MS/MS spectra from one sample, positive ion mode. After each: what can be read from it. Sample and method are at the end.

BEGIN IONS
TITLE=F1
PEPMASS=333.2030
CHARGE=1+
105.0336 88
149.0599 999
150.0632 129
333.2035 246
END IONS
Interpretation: Tentative formulas, best first: C15H29N2O6+ (100% of fragment height). Elutes at 4.1 min.

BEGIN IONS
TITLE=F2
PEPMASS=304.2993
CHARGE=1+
58.0656 183 C3H8N+
91.0543 531 C7H7+
92.0576 39
212.2374 263 C14H30N+ loss of C7H8
213.2408 42
304.2993 999 C21H38N+ precursor
END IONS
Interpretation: Tentatively Benzododecinium, CCCCCCCCCCCC[N+](C)(C)Cc1ccccc1 or a related isomer (C21H38N, [M]+). Likely class: Benzene and substituted derivatives. (p = 0.53). Elutes at 4.1 min.
Structure candidates for C21H38N [M]+, most likely first: Benzododecinium, CCCCCCCCCCCC[N+](C)(C)Cc1ccccc1 (0.53); not listed (0.47)

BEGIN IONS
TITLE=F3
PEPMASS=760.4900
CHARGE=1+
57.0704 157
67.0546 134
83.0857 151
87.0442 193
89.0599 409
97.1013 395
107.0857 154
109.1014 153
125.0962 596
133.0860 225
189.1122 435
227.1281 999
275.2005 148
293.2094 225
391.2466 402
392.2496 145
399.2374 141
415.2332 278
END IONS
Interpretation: Low-mass fragments fit 109.1014 C8H13+, 107.0857 C8H11+, 97.1013 C7H13+, 89.0599 C4H9O2+, 87.0442 C4H7O2+, 83.0857 C6H11+, 67.0546 C5H7+, 57.0704 C4H9+. Elutes at 4.1 min.

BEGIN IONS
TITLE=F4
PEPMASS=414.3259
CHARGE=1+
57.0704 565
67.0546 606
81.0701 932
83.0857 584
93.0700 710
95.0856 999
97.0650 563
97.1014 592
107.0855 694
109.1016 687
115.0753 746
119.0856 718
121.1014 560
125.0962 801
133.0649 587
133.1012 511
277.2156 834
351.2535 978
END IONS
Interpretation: Low-mass fragments fit 133.1012 C10H13+, 121.1014 C9H13+, 119.0856 C9H11+, 109.1016 C8H13+, 107.0855 C8H11+, 97.1014 C7H13+, 95.0856 C7H11+, 93.0700 C7H9+, 83.0857 C6H11+, 81.0701 C6H9+, 67.0546 C5H7+, 57.0704 C4H9+. Elutes at 4.1 min.

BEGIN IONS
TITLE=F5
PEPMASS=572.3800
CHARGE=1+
57.0704 346 C4H9+
59.0497 999 C3H7O+
81.0701 446 C6H9+
85.0649 355 C5H9O+
89.0598 762 C4H9O2+
93.0699 376 C7H9+
95.0855 359 C7H11+
97.1013 406 C7H13+
107.0856 445 C8H11+
109.1013 808 C8H13+
123.0805 410 C8H11O+
125.0961 711 C8H13O+
127.1119 486 C8H15O+
133.0861 355 C6H13O3+
151.1118 390 C10H15O+
209.1536 490 C13H21O2+
227.1282 389 C12H19O4+
313.2732 364 C19H37O3+
END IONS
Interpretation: Tentative composition C30H54NO9+. This ion alone may not settle the call. (p = 0.61). Elutes at 4.1 min.

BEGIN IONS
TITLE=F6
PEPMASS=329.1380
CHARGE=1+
55.0184 31
81.0701 31
93.0700 33
105.0336 105 C7H5O+
119.0492 384 C8H7O+
120.0525 30
125.0961 106 C8H13O+
128.1070 41
149.0598 753 C9H9O2+
150.0632 74
156.1385 48
163.0755 999 C10H11O2+
164.0788 109
END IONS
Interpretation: [M+H]+ of C19H20O5; best candidate, uncertain: 2-(2-benzoyloxyethoxy)ethyl 4-methylbenzoate, Cc1ccc(C(=O)OCCOCCOC(=O)c2ccccc2)cc1. Likely class: Benzene and substituted derivatives. (p = 0.60). Elutes at 4.1 min.
Structure candidates for C19H20O5 [M+H]+, most likely first: 2-(2-benzoyloxyethoxy)ethyl 4-methylbenzoate, Cc1ccc(C(=O)OCCOCCOC(=O)c2ccccc2)cc1 (0.60); not listed (0.40)

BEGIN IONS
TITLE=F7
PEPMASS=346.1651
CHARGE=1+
105.0336 54 C7H5O+
119.0492 245 C8H7O+
149.0599 742 C9H9O2+
150.0632 75
163.0755 999 C10H11O2+
164.0789 108
END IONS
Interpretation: Tentatively 2-(2-benzoyloxyethoxy)ethyl 4-methylbenzoate, Cc1ccc(C(=O)OCCOCCOC(=O)c2ccccc2)cc1 or a related isomer (C19H20O5, [M+NH4]+). Likely class: Benzene and substituted derivatives. (p = 0.51). Elutes at 4.1 min.
Structure candidates for C19H20O5 [M+NH4]+, most likely first: 2-(2-benzoyloxyethoxy)ethyl 4-methylbenzoate, Cc1ccc(C(=O)OCCOCCOC(=O)c2ccccc2)cc1 (0.39); Cc1cccc(C(=O)OCCOCCOC(=O)c2ccccc2)c1 (in silico) (0.04); not listed (0.57)

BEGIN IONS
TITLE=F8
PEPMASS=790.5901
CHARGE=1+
57.0340 81 C3H5O+
59.0496 999 C3H7O+
99.0805 34
115.0754 54 C6H11O2+
117.0910 359 C6H13O2+
175.1330 124 C9H19O3+
233.1749 51 C12H25O4+
447.3470 38
END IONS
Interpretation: Likely CC(O)COC(C)COC(C)COC(C)COC(C)COC(C)COC(C)COC(C)COC(C)COC(C)COC(C)COC(C)COC(C)CO (C39H80O14, [M+NH4]+). Likely class: Organooxygen compounds. (p = 0.77). Elutes at 4.1 min.
Structure candidates for C39H80O14 [M+NH4]+, most likely first: CC(O)COC(C)COC(C)COC(C)COC(C)COC(C)COC(C)COC(C)COC(C)COC(C)COC(C)COC(C)COC(C)CO (0.77); not listed (0.23)

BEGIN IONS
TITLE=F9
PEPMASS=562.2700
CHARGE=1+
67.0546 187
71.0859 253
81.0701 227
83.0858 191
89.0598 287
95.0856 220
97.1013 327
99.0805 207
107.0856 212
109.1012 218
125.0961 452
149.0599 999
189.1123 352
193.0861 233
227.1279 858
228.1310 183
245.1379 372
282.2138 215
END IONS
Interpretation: Low-mass fragments fit 109.1012 C8H13+, 107.0856 C8H11+, 97.1013 C7H13+, 95.0856 C7H11+, 89.0598 C4H9O2+, 83.0858 C6H11+, 81.0701 C6H9+, 71.0859 C5H11+, 67.0546 C5H7+. Elutes at 4.1 min.

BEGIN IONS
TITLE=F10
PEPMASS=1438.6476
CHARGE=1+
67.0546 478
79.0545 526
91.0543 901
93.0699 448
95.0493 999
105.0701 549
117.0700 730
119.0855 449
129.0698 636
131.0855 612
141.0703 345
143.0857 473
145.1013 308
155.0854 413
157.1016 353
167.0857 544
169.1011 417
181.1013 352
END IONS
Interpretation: Low-mass fragments fit 169.1011 C13H13+, 157.1016 C12H13+, 155.0854 C12H11+, 145.1013 C11H13+, 143.0857 C11H11+, 141.0703 C11H9+, 131.0855 C10H11+, 129.0698 C10H9+, 119.0855 C9H11+, 117.0700 C9H9+, 105.0701 C8H9+, 93.0699 C7H9+, 91.0543 C7H7+, 79.0545 C6H7+, 67.0546 C5H7+. Elutes at 4.1 min.

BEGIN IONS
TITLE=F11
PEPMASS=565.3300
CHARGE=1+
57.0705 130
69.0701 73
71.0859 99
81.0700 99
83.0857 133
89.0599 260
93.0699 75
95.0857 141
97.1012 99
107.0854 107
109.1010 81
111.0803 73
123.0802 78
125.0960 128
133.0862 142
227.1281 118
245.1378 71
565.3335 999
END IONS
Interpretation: Low-mass fragments fit 109.1010 C8H13+, 107.0854 C8H11+, 97.1012 C7H13+, 95.0857 C7H11+, 93.0699 C7H9+, 89.0599 C4H9O2+, 83.0857 C6H11+, 81.0700 C6H9+, 71.0859 C5H11+, 69.0701 C5H9+, 57.0705 C4H9+. Tentative formulas, best first: C31H50O7P+ (100% of fragment height). Elutes at 4.1 min.

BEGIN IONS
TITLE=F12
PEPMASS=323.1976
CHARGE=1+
136.9999 999 C3H6O4P+
138.0032 33
155.0104 146 C3H8O5P+
193.0625 47 C7H14O4P+
211.0730 230 C7H16O5P+
267.1353 79 C11H24O5P+ loss of C4H8
END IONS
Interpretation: Likely butyl 3-dibutoxyphosphorylpropanoate, CCCCOC(=O)CCP(=O)(OCCCC)OCCCC (C15H31O5P, [M+H]+). Likely class: Organic phosphonic acids and derivatives. (p = 0.73). Elutes at 4.1 min.
Structure candidates for C15H31O5P [M+H]+, most likely first: butyl 3-dibutoxyphosphorylpropanoate, CCCCOC(=O)CCP(=O)(OCCCC)OCCCC (0.73); not listed (0.27)

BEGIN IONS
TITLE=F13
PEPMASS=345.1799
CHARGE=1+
55.0548 48 C4H7+
57.0704 47 C4H9+
67.0546 61 C5H7+
69.0702 70 C5H9+
71.0858 45 C5H11+
81.0701 83 C6H9+
83.0858 67 C6H11+
93.0699 57 C7H9+
95.0856 99 C7H11+
97.1013 51 C7H13+
107.0855 52 C8H11+
109.1013 90 C8H13+
121.1013 53 C9H13+
149.0598 88 C9H9O2+
163.0754 125 C10H11O2+
215.0448 50 C7H13NaO4P+
289.1172 177 C11H23NaO5P+ loss of C4H8
345.1793 999 C15H31NaO5P+ precursor
END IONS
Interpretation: [M+Na]+ of C15H31O5P; best candidate, uncertain: butyl 3-dibutoxyphosphorylpropanoate, CCCCOC(=O)CCP(=O)(OCCCC)OCCCC. This ion alone may not settle the call. (p = 0.66). Elutes at 4.1 min.

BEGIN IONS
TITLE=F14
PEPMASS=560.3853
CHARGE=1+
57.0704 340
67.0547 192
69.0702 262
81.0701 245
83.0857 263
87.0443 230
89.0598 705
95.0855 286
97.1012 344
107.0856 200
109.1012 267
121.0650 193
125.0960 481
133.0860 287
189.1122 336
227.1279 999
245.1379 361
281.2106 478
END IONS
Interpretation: Low-mass fragments fit 109.1012 C8H13+, 107.0856 C8H11+, 97.1012 C7H13+, 95.0855 C7H11+, 89.0598 C4H9O2+, 87.0443 C4H7O2+, 83.0857 C6H11+, 81.0701 C6H9+, 69.0702 C5H9+, 67.0547 C5H7+, 57.0704 C4H9+. Elutes at 4.1 min.

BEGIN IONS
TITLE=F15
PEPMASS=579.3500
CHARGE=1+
57.0704 230 C4H9+
71.0859 331 C5H11+
73.0287 254 C3H5O2+
81.0701 207 C6H9+
83.0858 208 C6H11+
85.1014 209 C6H13+
87.0442 348 C4H7O2+
89.0599 984 C4H9O2+
95.0856 313 C7H11+
97.1013 344 C7H13+
109.1015 197 C8H13+
125.0962 403 C8H13O+
133.0860 406 C6H13O3+
177.1131 192 C8H17O4+
189.1123 333 C9H17O4+
227.1281 710 C12H19O4+
245.1386 431 C12H21O5+
579.3517 999 C30H52NaO9+ precursor
END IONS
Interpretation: Tentative composition C30H52NaO9+. This ion alone may not settle the call. (p = 0.54). Elutes at 4.1 min.

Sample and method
Sample origin: Homo sapiens
MS platform: Q Exactive
Study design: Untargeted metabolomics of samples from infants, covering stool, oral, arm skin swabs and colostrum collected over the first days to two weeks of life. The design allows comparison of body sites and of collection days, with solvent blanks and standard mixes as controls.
Extract: ethanol-water (9:1)
Time: day 2
Method: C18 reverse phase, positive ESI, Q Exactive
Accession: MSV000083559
